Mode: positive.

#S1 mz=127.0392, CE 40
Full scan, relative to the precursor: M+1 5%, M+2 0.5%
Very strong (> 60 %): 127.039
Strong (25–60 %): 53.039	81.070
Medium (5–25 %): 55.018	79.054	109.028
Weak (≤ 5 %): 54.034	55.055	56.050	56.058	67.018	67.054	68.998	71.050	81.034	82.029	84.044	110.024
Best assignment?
Composition C6H7O3+; not identified further. Class: Pyrans. Confidence 1.00. Retention time: 495 s.
Peak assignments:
127.039 C6H7O3+ (precursor)
109.028 C6H5O2+ (loss of H2O)
81.034 C5H5O+ (loss of CH2O2)
71.050 C4H7O+ (loss of C2O2)
68.998 C3HO2+ (loss of C3H6O)
55.055 C4H7+ (loss of C2O3)
55.018 C3H3O+ (loss of C3H4O2)
53.039 C4H5+ (loss of C2H2O3)

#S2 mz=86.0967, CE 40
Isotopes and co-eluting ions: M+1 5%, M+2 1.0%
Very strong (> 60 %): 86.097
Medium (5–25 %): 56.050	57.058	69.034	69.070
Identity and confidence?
Likely formula C5H11N ([M+H]+, ion C5H12N+). Confidence 0.71. Retention time: 383 s.
Peak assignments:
86.097 C5H12N+ (precursor)
69.070 C5H9+ (loss of NH3)
56.050 C3H6N+ (loss of C2H6)

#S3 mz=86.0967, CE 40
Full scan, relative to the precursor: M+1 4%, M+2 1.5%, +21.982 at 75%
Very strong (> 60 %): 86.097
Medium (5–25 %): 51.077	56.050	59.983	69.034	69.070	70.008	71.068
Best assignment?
Composition C5H12N+; not identified further. A better scan would help confirm this. Retention time: 482 s.

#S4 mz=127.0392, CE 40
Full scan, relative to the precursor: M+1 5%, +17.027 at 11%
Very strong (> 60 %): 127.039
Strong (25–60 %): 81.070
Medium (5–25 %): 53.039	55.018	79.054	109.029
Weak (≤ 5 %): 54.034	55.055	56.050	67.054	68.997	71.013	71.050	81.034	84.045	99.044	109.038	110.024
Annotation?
Composition C6H7O3+; not identified further. Class: Pyrans. Confidence 1.00. Retention time: 525 s.
Peak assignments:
127.039 C6H7O3+ (precursor)
109.029 C6H5O2+ (loss of H2O)
81.034 C5H5O+ (loss of CH2O2)
71.050 C4H7O+ (loss of C2O2)
71.013 C3H3O2+ (loss of C3H4O)
68.997 C3HO2+ (loss of C3H6O)
55.055 C4H7+ (loss of C2O3)
55.018 C3H3O+ (loss of C3H4O2)
53.039 C4H5+ (loss of C2H2O3)

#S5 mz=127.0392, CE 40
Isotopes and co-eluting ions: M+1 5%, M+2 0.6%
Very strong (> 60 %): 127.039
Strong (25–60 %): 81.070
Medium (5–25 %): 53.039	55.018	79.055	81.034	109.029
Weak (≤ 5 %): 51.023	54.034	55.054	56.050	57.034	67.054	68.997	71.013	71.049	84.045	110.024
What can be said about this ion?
Composition C6H7O3+; not identified further. Class: Pyrans. Confidence 1.00. Retention time: 420 s.
Peak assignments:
127.039 C6H7O3+ (precursor)
109.029 C6H5O2+ (loss of H2O)
81.034 C5H5O+ (loss of CH2O2)
71.049 C4H7O+ (loss of C2O2)
71.013 C3H3O2+ (loss of C3H4O)
68.997 C3HO2+ (loss of C3H6O)
57.034 C3H5O+ (loss of C3H2O2)
55.054 C4H7+ (loss of C2O3)
55.018 C3H3O+ (loss of C3H4O2)
53.039 C4H5+ (loss of C2H2O3)
51.023 C4H3+ (loss of C2H4O3)

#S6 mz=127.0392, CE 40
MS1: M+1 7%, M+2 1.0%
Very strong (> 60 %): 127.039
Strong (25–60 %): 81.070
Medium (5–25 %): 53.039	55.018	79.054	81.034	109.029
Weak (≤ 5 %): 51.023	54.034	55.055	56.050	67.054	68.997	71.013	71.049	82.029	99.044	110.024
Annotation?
Composition C6H7O3+; not identified further. Class: Pyrans. Confidence 1.00. Retention time: 404 s.
Peak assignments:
127.039 C6H7O3+ (precursor)
109.029 C6H5O2+ (loss of H2O)
81.034 C5H5O+ (loss of CH2O2)
71.049 C4H7O+ (loss of C2O2)
68.997 C3HO2+ (loss of C3H6O)
55.055 C4H7+ (loss of C2O3)
55.018 C3H3O+ (loss of C3H4O2)
53.039 C4H5+ (loss of C2H2O3)
51.023 C4H3+ (loss of C2H4O3)

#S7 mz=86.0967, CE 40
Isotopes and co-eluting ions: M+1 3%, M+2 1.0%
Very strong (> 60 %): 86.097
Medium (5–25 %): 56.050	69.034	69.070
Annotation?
Likely formula C5H11N ([M+H]+, ion C5H12N+). Confidence 0.87. Retention time: 517 s.
Chance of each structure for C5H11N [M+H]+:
0.29 Piperidine, C1CCNCC1
0.05 Cyclopentylamine, NC1CCCC1
0.66 not listed
Peak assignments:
86.097 C5H12N+ (precursor)
69.070 C5H9+ (loss of NH3)
56.050 C3H6N+ (loss of C2H6)

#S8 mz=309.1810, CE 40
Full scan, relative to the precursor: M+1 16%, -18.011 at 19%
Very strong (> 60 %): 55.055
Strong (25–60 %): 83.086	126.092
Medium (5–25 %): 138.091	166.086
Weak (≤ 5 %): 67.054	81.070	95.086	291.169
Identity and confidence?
Composition C16H25N2O4+; not identified further. A better scan would help confirm this. Confidence 0.94. Retention time: 398 s.
Peak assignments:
166.086 C9H12NO2+
138.091 C8H12NO+
126.092 C7H12NO+
83.086 C6H11+
55.055 C4H7+

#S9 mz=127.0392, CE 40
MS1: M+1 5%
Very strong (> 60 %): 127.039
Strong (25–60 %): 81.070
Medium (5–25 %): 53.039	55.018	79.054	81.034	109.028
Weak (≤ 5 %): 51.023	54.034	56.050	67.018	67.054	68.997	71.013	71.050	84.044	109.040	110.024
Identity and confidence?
Composition C6H7O3+; not identified further. Class: Pyrans. Confidence 1.00. Retention time: 480 s.
Peak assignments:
127.039 C6H7O3+ (precursor)
109.028 C6H5O2+ (loss of H2O)
81.034 C5H5O+ (loss of CH2O2)
71.050 C4H7O+ (loss of C2O2)
71.013 C3H3O2+ (loss of C3H4O)
68.997 C3HO2+ (loss of C3H6O)
67.018 C4H3O+ (loss of C2H4O2)
55.018 C3H3O+ (loss of C3H4O2)
53.039 C4H5+ (loss of C2H2O3)

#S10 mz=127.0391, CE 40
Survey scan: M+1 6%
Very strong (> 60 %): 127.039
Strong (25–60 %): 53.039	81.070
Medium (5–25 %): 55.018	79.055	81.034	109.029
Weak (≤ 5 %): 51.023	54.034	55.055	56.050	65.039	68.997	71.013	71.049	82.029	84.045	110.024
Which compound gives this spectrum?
Composition C6H7O3+; not identified further. Class: Pyrans. Confidence 1.00. Retention time: 431 s.
Peak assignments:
127.039 C6H7O3+ (precursor)
109.029 C6H5O2+ (loss of H2O)
81.034 C5H5O+ (loss of CH2O2)
71.049 C4H7O+ (loss of C2O2)
71.013 C3H3O2+ (loss of C3H4O)
68.997 C3HO2+ (loss of C3H6O)
55.055 C4H7+ (loss of C2O3)
55.018 C3H3O+ (loss of C3H4O2)
53.039 C4H5+ (loss of C2H2O3)

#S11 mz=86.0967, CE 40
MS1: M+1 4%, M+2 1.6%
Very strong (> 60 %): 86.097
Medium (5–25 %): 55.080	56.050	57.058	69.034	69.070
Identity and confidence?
Likely formula C5H11N ([M+H]+, ion C5H12N+). Class: Organonitrogen compounds. Confidence 0.77. Retention time: 473 s.
Chance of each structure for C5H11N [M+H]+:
0.31 Cyclopentylamine, NC1CCCC1
0.09 pent-1-en-3-amine, C=CC(N)CC
0.07 pent-2-en-3-amine, CC=C(N)CC
0.53 not listed
Peak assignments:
86.097 C5H12N+ (precursor)
69.070 C5H9+ (loss of NH3)
56.050 C3H6N+ (loss of C2H6)

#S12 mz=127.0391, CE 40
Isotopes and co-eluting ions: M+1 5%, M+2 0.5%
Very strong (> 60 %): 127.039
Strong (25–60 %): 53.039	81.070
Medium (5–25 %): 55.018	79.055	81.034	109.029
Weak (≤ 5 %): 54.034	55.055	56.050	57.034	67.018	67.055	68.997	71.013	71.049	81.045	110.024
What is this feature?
Composition C6H7O3+; not identified further. Class: Pyrans. Confidence 1.00. Retention time: 488 s.
Peak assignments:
127.039 C6H7O3+ (precursor)
109.029 C6H5O2+ (loss of H2O)
81.034 C5H5O+ (loss of CH2O2)
71.049 C4H7O+ (loss of C2O2)
68.997 C3HO2+ (loss of C3H6O)
55.055 C4H7+ (loss of C2O3)
55.018 C3H3O+ (loss of C3H4O2)
53.039 C4H5+ (loss of C2H2O3)

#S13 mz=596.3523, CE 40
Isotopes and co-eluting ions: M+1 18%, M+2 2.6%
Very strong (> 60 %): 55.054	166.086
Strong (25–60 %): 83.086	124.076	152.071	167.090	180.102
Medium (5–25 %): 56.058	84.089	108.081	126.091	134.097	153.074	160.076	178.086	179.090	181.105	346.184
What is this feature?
Formula: undetermined. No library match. Retention time: 498 s.

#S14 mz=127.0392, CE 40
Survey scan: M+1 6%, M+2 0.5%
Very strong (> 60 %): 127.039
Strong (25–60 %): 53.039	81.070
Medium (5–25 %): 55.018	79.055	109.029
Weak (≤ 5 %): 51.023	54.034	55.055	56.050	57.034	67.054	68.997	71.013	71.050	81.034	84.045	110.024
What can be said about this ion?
Composition C6H7O3+; not identified further. Class: Pyrans. Confidence 1.00. Retention time: 502 s.
Peak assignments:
127.039 C6H7O3+ (precursor)
109.029 C6H5O2+ (loss of H2O)
81.034 C5H5O+ (loss of CH2O2)
71.050 C4H7O+ (loss of C2O2)
68.997 C3HO2+ (loss of C3H6O)
55.055 C4H7+ (loss of C2O3)
55.018 C3H3O+ (loss of C3H4O2)
53.039 C4H5+ (loss of C2H2O3)
51.023 C4H3+ (loss of C2H4O3)

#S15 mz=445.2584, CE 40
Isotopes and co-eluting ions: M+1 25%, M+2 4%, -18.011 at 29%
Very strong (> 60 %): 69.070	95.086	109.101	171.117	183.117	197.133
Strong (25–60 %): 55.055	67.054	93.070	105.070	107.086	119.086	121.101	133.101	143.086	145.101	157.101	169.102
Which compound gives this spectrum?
Ion formula probably C26H37O6+. Confidence 0.84. Retention time: 501 s.
Peak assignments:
197.133 C15H17+
183.117 C14H15+
171.117 C13H15+
169.102 C13H13+
157.101 C12H13+
145.101 C11H13+
143.086 C11H11+
133.101 C10H13+
121.101 C9H13+
119.086 C9H11+
109.101 C8H13+
107.086 C8H11+
105.070 C8H9+
95.086 C7H11+
93.070 C7H9+
69.070 C5H9+
67.054 C5H7+
55.055 C4H7+

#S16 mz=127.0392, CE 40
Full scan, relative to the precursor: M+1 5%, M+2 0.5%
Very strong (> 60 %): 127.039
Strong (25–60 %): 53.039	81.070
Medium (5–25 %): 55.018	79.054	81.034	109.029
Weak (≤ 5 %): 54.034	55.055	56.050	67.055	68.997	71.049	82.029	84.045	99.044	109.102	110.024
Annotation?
Composition C6H7O3+; not identified further. Class: Pyrans. Confidence 1.00. Retention time: 383 s.
Peak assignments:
127.039 C6H7O3+ (precursor)
109.029 C6H5O2+ (loss of H2O)
99.044 C5H7O2+ (loss of CO)
81.034 C5H5O+ (loss of CH2O2)
71.049 C4H7O+ (loss of C2O2)
68.997 C3HO2+ (loss of C3H6O)
55.055 C4H7+ (loss of C2O3)
55.018 C3H3O+ (loss of C3H4O2)
53.039 C4H5+ (loss of C2H2O3)

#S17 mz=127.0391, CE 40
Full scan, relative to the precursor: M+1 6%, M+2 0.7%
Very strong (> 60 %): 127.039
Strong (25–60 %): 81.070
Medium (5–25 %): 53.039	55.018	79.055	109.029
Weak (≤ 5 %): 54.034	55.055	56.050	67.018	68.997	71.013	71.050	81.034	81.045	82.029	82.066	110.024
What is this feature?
Composition C6H7O3+; not identified further. Class: Pyrans. Confidence 1.00. Retention time: 472 s.
Peak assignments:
127.039 C6H7O3+ (precursor)
109.029 C6H5O2+ (loss of H2O)
81.034 C5H5O+ (loss of CH2O2)
71.050 C4H7O+ (loss of C2O2)
68.997 C3HO2+ (loss of C3H6O)
67.018 C4H3O+ (loss of C2H4O2)
55.055 C4H7+ (loss of C2O3)
55.018 C3H3O+ (loss of C3H4O2)
53.039 C4H5+ (loss of C2H2O3)

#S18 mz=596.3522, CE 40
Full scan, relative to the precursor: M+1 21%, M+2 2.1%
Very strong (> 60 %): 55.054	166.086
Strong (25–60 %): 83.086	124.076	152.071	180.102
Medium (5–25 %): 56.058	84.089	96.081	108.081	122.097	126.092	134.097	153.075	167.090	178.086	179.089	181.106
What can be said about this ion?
Formula: undetermined. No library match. Retention time: 507 s.

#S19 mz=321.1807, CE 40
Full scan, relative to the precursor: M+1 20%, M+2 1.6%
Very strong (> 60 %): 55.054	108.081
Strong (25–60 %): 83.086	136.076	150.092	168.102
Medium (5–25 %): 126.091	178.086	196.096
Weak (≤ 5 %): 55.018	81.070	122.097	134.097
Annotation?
Likely formula C17H24N2O4 ([M+H]+, ion C17H25N2O4+). Confidence 0.88. Retention time: 486 s.
Peak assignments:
196.096 C10H14NO3+
178.086 C10H12NO2+
168.102 C9H14NO2+
150.092 C9H12NO+
136.076 C8H10NO+
126.091 C7H12NO+
108.081 C7H10N+
83.086 C6H11+
55.054 C4H7+

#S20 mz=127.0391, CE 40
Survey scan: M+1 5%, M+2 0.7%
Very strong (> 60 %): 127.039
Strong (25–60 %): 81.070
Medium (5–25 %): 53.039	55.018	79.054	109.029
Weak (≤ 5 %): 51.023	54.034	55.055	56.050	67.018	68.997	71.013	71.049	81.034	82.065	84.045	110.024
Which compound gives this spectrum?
Composition C6H7O3+; not identified further. Class: Pyrans. Confidence 1.00. Retention time: 464 s.
Peak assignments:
127.039 C6H7O3+ (precursor)
109.029 C6H5O2+ (loss of H2O)
81.034 C5H5O+ (loss of CH2O2)
71.049 C4H7O+ (loss of C2O2)
71.013 C3H3O2+ (loss of C3H4O)
68.997 C3HO2+ (loss of C3H6O)
67.018 C4H3O+ (loss of C2H4O2)
55.055 C4H7+ (loss of C2O3)
55.018 C3H3O+ (loss of C3H4O2)
53.039 C4H5+ (loss of C2H2O3)
51.023 C4H3+ (loss of C2H4O3)

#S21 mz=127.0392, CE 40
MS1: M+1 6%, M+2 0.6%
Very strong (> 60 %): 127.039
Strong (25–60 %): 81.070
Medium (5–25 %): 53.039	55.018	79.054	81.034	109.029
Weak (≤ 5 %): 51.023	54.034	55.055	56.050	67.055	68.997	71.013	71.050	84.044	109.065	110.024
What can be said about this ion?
Composition C6H7O3+; not identified further. Class: Pyrans. Confidence 1.00. Retention time: 511 s.
Peak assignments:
127.039 C6H7O3+ (precursor)
109.029 C6H5O2+ (loss of H2O)
81.034 C5H5O+ (loss of CH2O2)
71.050 C4H7O+ (loss of C2O2)
71.013 C3H3O2+ (loss of C3H4O)
68.997 C3HO2+ (loss of C3H6O)
55.055 C4H7+ (loss of C2O3)
55.018 C3H3O+ (loss of C3H4O2)
53.039 C4H5+ (loss of C2H2O3)
51.023 C4H3+ (loss of C2H4O3)

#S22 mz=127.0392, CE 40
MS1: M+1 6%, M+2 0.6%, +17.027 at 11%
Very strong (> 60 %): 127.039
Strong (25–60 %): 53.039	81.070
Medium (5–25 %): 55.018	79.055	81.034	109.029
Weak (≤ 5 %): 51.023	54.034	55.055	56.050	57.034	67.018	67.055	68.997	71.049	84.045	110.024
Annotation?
Composition C6H7O3+; not identified further. Class: Pyrans. Confidence 1.00. Retention time: 532 s.
Peak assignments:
127.039 C6H7O3+ (precursor)
109.029 C6H5O2+ (loss of H2O)
81.034 C5H5O+ (loss of CH2O2)
71.049 C4H7O+ (loss of C2O2)
68.997 C3HO2+ (loss of C3H6O)
67.018 C4H3O+ (loss of C2H4O2)
57.034 C3H5O+ (loss of C3H2O2)
55.018 C3H3O+ (loss of C3H4O2)
53.039 C4H5+ (loss of C2H2O3)

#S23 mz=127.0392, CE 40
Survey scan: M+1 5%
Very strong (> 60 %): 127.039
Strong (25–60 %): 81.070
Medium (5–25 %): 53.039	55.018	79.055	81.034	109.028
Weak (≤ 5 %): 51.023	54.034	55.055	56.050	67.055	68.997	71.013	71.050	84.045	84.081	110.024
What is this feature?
Composition C6H7O3+; not identified further. Class: Pyrans. Confidence 1.00. Retention time: 446 s.
Peak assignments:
127.039 C6H7O3+ (precursor)
109.028 C6H5O2+ (loss of H2O)
81.034 C5H5O+ (loss of CH2O2)
71.050 C4H7O+ (loss of C2O2)
71.013 C3H3O2+ (loss of C3H4O)
68.997 C3HO2+ (loss of C3H6O)
55.055 C4H7+ (loss of C2O3)
55.018 C3H3O+ (loss of C3H4O2)
53.039 C4H5+ (loss of C2H2O3)
51.023 C4H3+ (loss of C2H4O3)

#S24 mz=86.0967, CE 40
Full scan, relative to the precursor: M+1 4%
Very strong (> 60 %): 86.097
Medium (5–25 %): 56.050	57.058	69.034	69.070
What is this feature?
Likely formula C5H11N ([M+H]+, ion C5H12N+). Confidence 0.71. Retention time: 401 s.
Peak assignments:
86.097 C5H12N+ (precursor)
69.070 C5H9+ (loss of NH3)
56.050 C3H6N+ (loss of C2H6)

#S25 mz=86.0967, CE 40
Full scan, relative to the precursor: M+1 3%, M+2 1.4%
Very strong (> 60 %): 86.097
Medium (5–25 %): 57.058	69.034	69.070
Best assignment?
Likely formula C5H11N ([M+H]+, ion C5H12N+). Class: Organonitrogen compounds. Confidence 0.73. Retention time: 531 s.
Chance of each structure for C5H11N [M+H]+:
0.48 pentan-2-imine, CCCC(C)=N
0.52 not listed
Peak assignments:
86.097 C5H12N+ (precursor)
69.070 C5H9+ (loss of NH3)

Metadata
Sample origin: Homo sapiens
Acquired on: Thermo Fusion Tribrid Orbitrap
Extract: 80% methanol with 0.1% formic acid
Material: feces
This injection: treatment: defined diet; chromatography: Reversed phase; BEH C18 column (2.1 × 100 mm, 1.7 µm particle size; )
Project: Global profiling for human feces
Accession: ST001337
